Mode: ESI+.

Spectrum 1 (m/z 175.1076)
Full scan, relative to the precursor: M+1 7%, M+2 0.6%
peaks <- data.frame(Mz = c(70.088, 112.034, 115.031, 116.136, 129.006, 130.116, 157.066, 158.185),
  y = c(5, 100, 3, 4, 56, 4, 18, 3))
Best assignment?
Ion formula probably C7H15N2O3+. This scan alone may not settle the call. Much of the strong signal is not assigned to this ion. tR 6.9 min. Collision energy 35.

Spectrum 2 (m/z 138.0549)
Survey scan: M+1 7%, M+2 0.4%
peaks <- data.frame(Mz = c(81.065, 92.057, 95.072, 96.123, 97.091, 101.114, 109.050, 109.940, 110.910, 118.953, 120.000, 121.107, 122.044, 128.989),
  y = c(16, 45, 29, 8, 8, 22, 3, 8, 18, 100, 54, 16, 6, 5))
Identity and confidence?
Ion formula probably C7H8NO2+. This scan alone may not settle the call. Much of the strong signal is not assigned to this ion. tR 6.9 min. Collision energy 35.

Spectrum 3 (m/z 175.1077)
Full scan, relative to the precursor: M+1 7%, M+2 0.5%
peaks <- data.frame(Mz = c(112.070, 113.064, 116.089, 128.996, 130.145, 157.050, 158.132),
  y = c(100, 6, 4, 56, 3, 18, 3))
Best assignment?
Ion formula probably C7H15N2O3+. This scan alone may not settle the call. Much of the strong signal is not assigned to this ion. tR 6.9 min. Collision energy 35.

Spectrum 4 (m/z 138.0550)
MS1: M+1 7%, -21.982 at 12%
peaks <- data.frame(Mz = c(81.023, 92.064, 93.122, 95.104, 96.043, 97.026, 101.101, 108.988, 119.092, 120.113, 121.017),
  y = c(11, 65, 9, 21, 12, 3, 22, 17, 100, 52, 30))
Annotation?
Precursor loses C2H2O to 96.043. Ion formula probably C7H8NO2+. This scan alone may not settle the call. Much of the strong signal is not assigned to this ion. tR 6.9 min. Collision energy 35.

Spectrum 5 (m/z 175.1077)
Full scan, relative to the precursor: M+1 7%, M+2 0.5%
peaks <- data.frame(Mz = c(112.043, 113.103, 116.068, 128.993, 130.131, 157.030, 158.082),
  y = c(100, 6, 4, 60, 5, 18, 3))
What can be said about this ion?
Ion formula probably C7H15N2O3+. This scan alone may not settle the call. Much of the strong signal is not assigned to this ion. tR 6.9 min. Collision energy 35.

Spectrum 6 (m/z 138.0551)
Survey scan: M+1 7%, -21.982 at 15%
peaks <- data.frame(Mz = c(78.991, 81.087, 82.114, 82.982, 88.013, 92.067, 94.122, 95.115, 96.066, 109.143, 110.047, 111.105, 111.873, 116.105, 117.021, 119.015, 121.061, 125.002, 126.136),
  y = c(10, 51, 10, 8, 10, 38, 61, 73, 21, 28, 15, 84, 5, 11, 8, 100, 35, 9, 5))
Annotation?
Ion formula probably C7H8NO2+. This scan alone may not settle the call. Much of the strong signal is not assigned to this ion. tR 6.9 min. Collision energy 35.

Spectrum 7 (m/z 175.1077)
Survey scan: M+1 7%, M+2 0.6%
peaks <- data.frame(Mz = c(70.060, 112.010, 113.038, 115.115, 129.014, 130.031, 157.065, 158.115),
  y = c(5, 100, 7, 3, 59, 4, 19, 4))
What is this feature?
Ion formula probably C7H15N2O3+. This scan alone may not settle the call. Much of the strong signal is not assigned to this ion. tR 6.9 min. Collision energy 35.

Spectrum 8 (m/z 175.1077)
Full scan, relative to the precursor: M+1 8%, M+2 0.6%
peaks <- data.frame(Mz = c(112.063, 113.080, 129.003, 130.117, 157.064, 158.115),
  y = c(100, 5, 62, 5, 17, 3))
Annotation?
Ion formula probably C7H15N2O3+. tR 7.0 min. Collision energy 35.

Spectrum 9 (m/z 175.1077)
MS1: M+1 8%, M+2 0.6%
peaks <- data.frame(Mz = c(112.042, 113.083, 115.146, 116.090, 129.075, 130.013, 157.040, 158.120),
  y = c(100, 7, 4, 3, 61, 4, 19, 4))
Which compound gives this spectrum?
Ion formula probably C7H15N2O3+. This scan alone may not settle the call. Much of the strong signal is not assigned to this ion. tR 7.0 min. Collision energy 35.

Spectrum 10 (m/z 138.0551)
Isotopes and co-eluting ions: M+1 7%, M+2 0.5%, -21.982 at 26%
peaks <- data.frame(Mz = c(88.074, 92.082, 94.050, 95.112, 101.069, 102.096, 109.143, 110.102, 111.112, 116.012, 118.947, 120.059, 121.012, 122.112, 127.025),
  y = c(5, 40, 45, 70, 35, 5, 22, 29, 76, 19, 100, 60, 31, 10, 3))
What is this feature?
Ion formula probably C7H8NO2+. This scan alone may not settle the call. Much of the strong signal is not assigned to this ion. tR 7.0 min. Collision energy 35.

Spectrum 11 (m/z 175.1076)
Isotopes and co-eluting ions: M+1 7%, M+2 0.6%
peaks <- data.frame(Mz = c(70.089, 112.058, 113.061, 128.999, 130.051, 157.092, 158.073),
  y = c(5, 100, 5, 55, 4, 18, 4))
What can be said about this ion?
Ion formula probably C7H15N2O3+. This scan alone may not settle the call. Much of the strong signal is not assigned to this ion. tR 7.0 min. Collision energy 35.

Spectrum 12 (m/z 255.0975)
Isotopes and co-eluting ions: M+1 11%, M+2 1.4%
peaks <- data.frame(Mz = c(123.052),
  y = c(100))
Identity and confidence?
Ion formula probably C11H15N2O5+. tR 7.0 min. Collision energy 35.

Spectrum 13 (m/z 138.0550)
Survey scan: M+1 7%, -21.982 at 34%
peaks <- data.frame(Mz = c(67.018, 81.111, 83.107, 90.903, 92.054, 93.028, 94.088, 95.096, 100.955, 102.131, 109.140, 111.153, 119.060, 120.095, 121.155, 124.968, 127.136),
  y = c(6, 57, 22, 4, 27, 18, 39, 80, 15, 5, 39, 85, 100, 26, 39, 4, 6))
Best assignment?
Ion formula probably C7H8NO2+. This scan alone may not settle the call. Much of the strong signal is not assigned to this ion. tR 7.0 min. Collision energy 35.

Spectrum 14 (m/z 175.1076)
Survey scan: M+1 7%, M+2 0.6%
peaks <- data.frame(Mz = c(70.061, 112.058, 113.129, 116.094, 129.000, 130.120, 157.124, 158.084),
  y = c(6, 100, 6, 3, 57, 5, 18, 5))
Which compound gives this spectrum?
Ion formula probably C7H15N2O3+. This scan alone may not settle the call. Much of the strong signal is not assigned to this ion. tR 7.0 min. Collision energy 35.

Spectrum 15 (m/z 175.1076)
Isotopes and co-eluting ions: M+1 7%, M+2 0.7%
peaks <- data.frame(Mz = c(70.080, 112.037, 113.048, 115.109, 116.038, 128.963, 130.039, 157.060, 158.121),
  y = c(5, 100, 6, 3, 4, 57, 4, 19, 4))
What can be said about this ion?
Ion formula probably C7H15N2O3+. This scan alone may not settle the call. Much of the strong signal is not assigned to this ion. tR 7.0 min. Collision energy 35.

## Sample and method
Listed for the study as a whole: Jatropha curcas, blank sample
Instrument: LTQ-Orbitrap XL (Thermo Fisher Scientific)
Sample: organism: Jatropha curcas; isolate: KDRI2022_SE15_JC0001; dev stage: stage 1 (female flower-buds); tissue: fruit
Study: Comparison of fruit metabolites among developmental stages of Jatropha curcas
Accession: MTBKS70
